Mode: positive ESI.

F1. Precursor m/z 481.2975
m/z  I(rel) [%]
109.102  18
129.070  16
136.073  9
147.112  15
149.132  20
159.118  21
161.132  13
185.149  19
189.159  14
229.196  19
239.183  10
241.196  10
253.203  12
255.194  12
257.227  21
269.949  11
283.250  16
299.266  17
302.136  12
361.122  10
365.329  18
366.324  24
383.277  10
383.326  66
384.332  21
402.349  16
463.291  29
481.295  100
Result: Fragments with one fitting formula: 149.132 C11H17+, 147.112 C6H15N2O2+, 129.070 C10H9+. Retention time: 278 s.

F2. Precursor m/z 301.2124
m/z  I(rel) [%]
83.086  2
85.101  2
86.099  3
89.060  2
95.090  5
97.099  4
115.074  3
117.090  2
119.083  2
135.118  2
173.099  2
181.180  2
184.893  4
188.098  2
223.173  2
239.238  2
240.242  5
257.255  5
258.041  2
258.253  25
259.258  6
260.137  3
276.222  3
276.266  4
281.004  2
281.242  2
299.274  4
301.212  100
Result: Fragments with one fitting formula: 89.060 C4H9O2+, 85.101 C6H13+, 83.086 C6H11+. Retention time: 451 s.

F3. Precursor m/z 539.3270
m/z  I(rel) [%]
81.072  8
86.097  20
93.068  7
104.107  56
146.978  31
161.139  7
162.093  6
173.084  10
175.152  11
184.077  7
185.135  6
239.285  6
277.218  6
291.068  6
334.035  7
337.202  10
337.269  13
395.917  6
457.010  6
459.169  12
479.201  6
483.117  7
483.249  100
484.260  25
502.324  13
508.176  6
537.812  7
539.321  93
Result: Fragments with one fitting formula: 161.139 C6H17N4O+, 104.107 C5H14NO+, 86.097 C5H12N+. Retention time: 355 s.

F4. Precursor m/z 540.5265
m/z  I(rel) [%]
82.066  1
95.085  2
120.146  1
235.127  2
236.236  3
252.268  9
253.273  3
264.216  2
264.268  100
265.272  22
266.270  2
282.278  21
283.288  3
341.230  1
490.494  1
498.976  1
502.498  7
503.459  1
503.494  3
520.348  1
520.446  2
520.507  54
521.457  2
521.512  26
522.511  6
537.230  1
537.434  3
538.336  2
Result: A weak lead: Cer 34:1;O2, C34H67NO3, [M+H]+. The selected precursor is its M+2 isotope peak. Retention time: 587 s.

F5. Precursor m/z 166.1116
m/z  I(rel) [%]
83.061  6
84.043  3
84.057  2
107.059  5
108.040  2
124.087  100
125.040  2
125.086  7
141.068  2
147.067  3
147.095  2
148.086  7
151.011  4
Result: Unassigned. Retention time: 609 s.

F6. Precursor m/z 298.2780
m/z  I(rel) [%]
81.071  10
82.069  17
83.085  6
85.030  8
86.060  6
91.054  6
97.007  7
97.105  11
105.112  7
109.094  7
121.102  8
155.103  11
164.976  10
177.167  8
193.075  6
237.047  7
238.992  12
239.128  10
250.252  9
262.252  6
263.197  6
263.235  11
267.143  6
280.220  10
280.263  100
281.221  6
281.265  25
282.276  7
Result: Fragments with one fitting formula: 91.054 C7H7+, 86.060 C4H8NO+, 83.085 C6H11+. Retention time: 316 s.

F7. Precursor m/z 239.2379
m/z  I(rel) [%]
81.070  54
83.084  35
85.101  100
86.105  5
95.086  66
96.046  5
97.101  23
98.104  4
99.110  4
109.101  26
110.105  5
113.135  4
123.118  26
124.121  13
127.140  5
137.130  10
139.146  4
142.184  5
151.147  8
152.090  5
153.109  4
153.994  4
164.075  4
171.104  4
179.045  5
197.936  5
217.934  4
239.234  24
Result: [M+H-H2O]+ of C16H32O2; a weak lead is Palmitic acid, CCCCCCCCCCCCCCCC(=O)O or something close to it. A better scan would help confirm this. Retention time: 450 s.
Ranked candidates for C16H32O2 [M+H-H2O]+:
  Palmitic acid, CCCCCCCCCCCCCCCC(=O)O 0.47
  something else 0.53
Assigned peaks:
  81.070 = C6H9+
  85.101 = C6H13+
  95.086 = C7H11+
  97.101 = C7H13+
  109.101 = C8H13+
  239.234 = precursor

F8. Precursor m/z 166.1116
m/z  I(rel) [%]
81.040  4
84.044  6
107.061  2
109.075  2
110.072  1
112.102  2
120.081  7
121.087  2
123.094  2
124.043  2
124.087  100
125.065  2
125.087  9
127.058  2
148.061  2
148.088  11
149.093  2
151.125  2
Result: Fragments with one fitting formula: 120.081 C8H10N+. Retention time: 542 s.

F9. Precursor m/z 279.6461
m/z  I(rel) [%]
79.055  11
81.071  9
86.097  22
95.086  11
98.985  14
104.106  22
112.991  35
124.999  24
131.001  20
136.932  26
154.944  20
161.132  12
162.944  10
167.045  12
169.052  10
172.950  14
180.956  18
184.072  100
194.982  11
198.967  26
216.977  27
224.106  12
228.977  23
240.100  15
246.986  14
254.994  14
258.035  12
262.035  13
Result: No annotation. Retention time: 352 s.

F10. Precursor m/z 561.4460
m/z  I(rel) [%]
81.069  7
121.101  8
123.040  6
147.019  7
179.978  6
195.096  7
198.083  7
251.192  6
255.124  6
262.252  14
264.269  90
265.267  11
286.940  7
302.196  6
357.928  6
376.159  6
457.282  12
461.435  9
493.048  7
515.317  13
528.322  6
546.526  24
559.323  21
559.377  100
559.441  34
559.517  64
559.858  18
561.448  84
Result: Fragments with one fitting formula: 121.101 C9H13+, 81.069 C6H9+. Retention time: 589 s.

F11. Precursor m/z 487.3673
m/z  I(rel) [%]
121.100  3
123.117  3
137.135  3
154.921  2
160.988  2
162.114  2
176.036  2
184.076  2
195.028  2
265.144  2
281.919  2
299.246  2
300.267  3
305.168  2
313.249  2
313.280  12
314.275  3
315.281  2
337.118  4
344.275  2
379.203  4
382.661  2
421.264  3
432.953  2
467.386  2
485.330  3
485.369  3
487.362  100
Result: Fragments with one fitting formula: 123.117 C9H15+. Retention time: 404 s.

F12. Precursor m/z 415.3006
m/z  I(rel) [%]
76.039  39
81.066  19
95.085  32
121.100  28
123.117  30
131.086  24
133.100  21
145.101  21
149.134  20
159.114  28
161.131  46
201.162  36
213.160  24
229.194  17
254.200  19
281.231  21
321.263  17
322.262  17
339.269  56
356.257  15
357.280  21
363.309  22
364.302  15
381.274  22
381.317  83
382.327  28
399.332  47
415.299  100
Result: Fragments with one fitting formula: 145.101 C11H13+, 131.086 C10H11+, 123.117 C9H15+, 95.085 C7H11+, 76.039 C2H6NO2+. Retention time: 282 s.

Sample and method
Source: Homo sapiens
Mass spectrometer: impact
Study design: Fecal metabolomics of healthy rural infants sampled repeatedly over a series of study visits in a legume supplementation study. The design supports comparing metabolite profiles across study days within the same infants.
Sample: extract: ethanol-water (9:1); material: feces; method: C18 reverse phase, ESI positive, Maxis Impact HD; time: day 0; clinical group: healthy
Study: Malawi Legume Study
Keywords: Stool, metabolomics
Repository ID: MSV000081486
